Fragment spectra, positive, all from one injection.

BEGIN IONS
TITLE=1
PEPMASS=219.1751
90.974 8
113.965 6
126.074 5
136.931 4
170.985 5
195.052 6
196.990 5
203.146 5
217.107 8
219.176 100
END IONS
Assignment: Tentative composition C15H23O+. This scan alone may not settle the call. It comes off at 276 s.

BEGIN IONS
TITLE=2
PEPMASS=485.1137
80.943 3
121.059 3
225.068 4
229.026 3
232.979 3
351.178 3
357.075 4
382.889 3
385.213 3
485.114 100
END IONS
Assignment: Tentative composition C23H21F3N2NaO3S+. This ion alone may not settle the call. It comes off at 305 s.

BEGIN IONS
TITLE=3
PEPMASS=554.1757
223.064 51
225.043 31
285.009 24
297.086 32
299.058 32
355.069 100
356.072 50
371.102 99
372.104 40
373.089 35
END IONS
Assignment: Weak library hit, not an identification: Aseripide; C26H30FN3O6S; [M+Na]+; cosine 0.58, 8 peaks. It comes off at 325 s.

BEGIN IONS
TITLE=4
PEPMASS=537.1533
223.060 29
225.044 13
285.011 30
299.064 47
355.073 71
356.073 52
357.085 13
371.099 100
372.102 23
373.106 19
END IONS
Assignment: Ranked ion formulas (unconfirmed): C24H29N2O10S+, score 0.08. It comes off at 325 s.

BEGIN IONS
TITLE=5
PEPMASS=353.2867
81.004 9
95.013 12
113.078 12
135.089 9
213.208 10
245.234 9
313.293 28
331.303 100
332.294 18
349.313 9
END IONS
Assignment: Fragments with one fitting formula: 95.013 C5H3O2+. It comes off at 327 s.

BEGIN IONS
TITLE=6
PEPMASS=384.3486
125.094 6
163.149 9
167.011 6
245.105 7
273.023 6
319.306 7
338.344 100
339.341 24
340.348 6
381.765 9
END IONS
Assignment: Composition C23H46NO3+; not identified further. This scan alone may not settle the call. It comes off at 328 s.

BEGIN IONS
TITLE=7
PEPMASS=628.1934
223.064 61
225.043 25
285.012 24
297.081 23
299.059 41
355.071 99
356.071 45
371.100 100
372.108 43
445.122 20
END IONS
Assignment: Likely siloxane background ion. It comes off at 345 s.

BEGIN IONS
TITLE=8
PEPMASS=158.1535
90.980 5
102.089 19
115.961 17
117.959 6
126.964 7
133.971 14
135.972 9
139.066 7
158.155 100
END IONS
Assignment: Likely inorganic or metal-containing ion. This scan alone may not settle the call. It comes off at 353 s.

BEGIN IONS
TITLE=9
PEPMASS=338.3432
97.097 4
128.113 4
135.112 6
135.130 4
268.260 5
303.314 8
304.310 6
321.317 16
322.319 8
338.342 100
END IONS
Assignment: Tentative composition C22H44NO+. It comes off at 355 s.

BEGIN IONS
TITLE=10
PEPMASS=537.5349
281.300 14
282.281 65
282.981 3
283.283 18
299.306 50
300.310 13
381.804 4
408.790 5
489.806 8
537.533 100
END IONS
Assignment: Composition C34H69N2O2+; not identified further. This scan alone may not settle the call. It comes off at 358 s.

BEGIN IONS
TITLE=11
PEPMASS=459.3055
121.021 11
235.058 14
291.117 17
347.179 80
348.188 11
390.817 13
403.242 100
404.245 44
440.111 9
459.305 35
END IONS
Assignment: Tentative composition C30H39N2O2+. This scan alone may not settle the call. It comes off at 358 s.

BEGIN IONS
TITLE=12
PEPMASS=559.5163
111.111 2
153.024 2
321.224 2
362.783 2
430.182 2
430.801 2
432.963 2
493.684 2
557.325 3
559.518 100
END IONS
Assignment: Tentative composition C34H68N2NaO2+. This ion alone may not settle the call. It comes off at 360 s.

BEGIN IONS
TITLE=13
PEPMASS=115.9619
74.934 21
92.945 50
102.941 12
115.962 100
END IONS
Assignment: Likely inorganic or metal-containing ion. This scan alone may not settle the call. It comes off at 361 s.

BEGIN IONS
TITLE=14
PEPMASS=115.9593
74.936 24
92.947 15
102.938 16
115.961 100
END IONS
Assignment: Likely inorganic or metal-containing ion. This scan alone may not settle the call. It comes off at 362 s.

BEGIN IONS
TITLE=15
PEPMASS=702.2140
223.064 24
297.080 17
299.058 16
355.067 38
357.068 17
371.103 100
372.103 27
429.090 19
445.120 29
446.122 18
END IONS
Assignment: Likely siloxane background ion. It comes off at 364 s.

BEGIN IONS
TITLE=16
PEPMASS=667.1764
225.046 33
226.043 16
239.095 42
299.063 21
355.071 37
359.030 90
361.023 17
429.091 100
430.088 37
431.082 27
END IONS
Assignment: Likely siloxane background ion. It comes off at 364 s.

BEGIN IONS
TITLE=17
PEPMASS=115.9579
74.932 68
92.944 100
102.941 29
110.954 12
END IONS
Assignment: Likely inorganic or metal-containing ion. It comes off at 368 s.

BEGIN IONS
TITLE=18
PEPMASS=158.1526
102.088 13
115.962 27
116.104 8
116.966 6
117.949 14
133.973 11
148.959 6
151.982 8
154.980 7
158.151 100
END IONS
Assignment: Tentative composition C9H20NO+. This scan alone may not settle the call. It comes off at 373 s.

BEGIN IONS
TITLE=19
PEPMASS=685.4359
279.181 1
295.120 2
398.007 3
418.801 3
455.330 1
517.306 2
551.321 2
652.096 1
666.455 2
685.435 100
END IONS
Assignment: Composition C42H63NaO4P+; not identified further. This ion alone may not settle the call. It comes off at 379 s.

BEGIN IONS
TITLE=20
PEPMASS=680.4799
439.203 18 C26H32O4P+
495.260 25 C30H40O4P+ (loss of C12H27N)
551.327 44 C34H48O4P+ (loss of C8H19N)
552.330 28
607.391 63 C38H56O4P+ (loss of C4H11N)
608.388 41 C37H55NO4P+ (loss of C5H12)
663.449 100 C42H64O4P+ (loss of NH3)
664.451 39
664.470 49
665.457 40
END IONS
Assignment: Tentative composition C42H67NO4P+. Likely class: Organic phosphoric acids and derivatives. This scan alone may not settle the call. It comes off at 382 s.

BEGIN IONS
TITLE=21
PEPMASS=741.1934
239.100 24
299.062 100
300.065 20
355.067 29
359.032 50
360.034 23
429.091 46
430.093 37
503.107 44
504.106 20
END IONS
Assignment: Likely siloxane background ion. It comes off at 384 s.

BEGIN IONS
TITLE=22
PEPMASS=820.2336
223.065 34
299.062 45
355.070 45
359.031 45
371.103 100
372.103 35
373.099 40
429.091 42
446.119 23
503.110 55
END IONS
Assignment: Likely siloxane background ion. This scan alone may not settle the call. It comes off at 385 s.

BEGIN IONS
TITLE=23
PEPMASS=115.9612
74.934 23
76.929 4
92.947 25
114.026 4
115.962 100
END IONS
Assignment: Likely inorganic or metal-containing ion. It comes off at 407 s.

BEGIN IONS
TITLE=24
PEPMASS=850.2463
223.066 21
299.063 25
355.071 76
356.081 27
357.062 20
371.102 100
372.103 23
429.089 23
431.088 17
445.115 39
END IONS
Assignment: Likely siloxane background ion. This scan alone may not settle the call. It comes off at 409 s.

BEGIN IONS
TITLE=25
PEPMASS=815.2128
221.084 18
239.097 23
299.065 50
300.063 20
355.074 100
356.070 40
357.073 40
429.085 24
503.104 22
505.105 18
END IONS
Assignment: Likely siloxane background ion. This scan alone may not settle the call. It comes off at 410 s.

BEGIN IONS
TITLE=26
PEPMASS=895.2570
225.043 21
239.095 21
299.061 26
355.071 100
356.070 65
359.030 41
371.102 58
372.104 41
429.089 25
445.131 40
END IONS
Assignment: Likely siloxane background ion. It comes off at 410 s.

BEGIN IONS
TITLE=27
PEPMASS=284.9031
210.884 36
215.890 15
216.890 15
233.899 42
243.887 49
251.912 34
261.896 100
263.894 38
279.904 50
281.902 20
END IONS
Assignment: Likely inorganic or metal-containing ion. This scan alone may not settle the call. It comes off at 411 s.

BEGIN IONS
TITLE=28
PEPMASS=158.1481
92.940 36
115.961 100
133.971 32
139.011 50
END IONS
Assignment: Likely inorganic or metal-containing ion. This scan alone may not settle the call. It comes off at 411 s.

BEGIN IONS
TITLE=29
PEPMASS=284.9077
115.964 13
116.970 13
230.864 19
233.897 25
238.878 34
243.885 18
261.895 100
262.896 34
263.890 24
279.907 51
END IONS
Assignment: Likely inorganic or metal-containing ion. This scan alone may not settle the call. It comes off at 426 s.

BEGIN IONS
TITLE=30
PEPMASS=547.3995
113.131 19 C8H17+
165.019 7 C8H5O4+
193.014 24 C9H5O5+
194.013 4
211.024 8 C9H7O6+
305.140 100 C17H21O5+
306.143 26
307.144 6
323.151 35 C17H23O6+
324.152 8
END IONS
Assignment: C33H55O6+; most likely C33H54O6 as [M+H]+. No structure assigned. Likely class: Benzene and substituted derivatives. It comes off at 430 s.
Possible structures for C33H54O6 [M+H]+ (probability): 0.30 Tris(2-ethylhexyl)trimellitate, CCCCC(CC)COC(=O)c1ccc(C(=O)OCC(CC)CCCC)c(C(=O)OCC(CC)CCCC)c1; 0.14 trioctyl benzene-1,2,4-tricarboxylate, CCCCCCCCOC(=O)c1ccc(C(=O)OCCCCCCCC)c(C(=O)OCCCCCCCC)c1; 0.09 tris(6-methylheptyl) benzene-1,2,4-tricarboxylate, CC(C)CCCCCOC(=O)c1ccc(C(=O)OCCCCCC(C)C)c(C(=O)OCCCCCC(C)C)c1; 0.04 trioctan-2-yl benzene-1,2,4-tricarboxylate, CCCCCCC(C)OC(=O)c1ccc(C(=O)OC(C)CCCCCC)c(C(=O)OC(C)CCCCCC)c1; 0.43 other

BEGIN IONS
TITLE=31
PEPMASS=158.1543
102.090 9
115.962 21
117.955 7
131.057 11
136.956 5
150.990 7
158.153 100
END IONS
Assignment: Tentative composition C9H20NO+. This scan alone may not settle the call. It comes off at 431 s.

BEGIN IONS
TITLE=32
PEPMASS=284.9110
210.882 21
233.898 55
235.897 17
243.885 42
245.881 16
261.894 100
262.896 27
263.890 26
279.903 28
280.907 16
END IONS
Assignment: Likely inorganic or metal-containing ion. This scan alone may not settle the call. It comes off at 434 s.

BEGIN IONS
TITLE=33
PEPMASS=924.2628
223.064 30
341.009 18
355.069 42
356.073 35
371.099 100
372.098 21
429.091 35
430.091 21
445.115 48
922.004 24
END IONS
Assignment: Likely siloxane background ion. This scan alone may not settle the call. It comes off at 437 s.

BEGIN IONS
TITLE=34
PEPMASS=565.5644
281.296 11 C18H37N2+
282.283 60
283.284 11
299.307 15 C18H39N2O+
300.303 8
309.333 6
310.312 73 C20H40NO+
311.317 15
327.340 18
565.567 100 C36H73N2O2+ precursor
END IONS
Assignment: Likely N-[2-(hexadecanoylamino)ethyl]octadecanamide, CCCCCCCCCCCCCCCCCC(=O)NCCNC(=O)CCCCCCCCCCCCCCC or a close isomer (C36H72N2O2, [M+H]+). Likely class: Fatty Acyls. This scan alone may not settle the call. It comes off at 440 s.
Possible structures for C36H72N2O2 [M+H]+ (probability): 0.74 N-[2-(hexadecanoylamino)ethyl]octadecanamide, CCCCCCCCCCCCCCCCCC(=O)NCCNC(=O)CCCCCCCCCCCCCCC; 0.26 other

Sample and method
Source: Homo sapiens
Acquired on: maXis
Sample: material: urine; clinical group: healthy
Study: DrugMetabolism
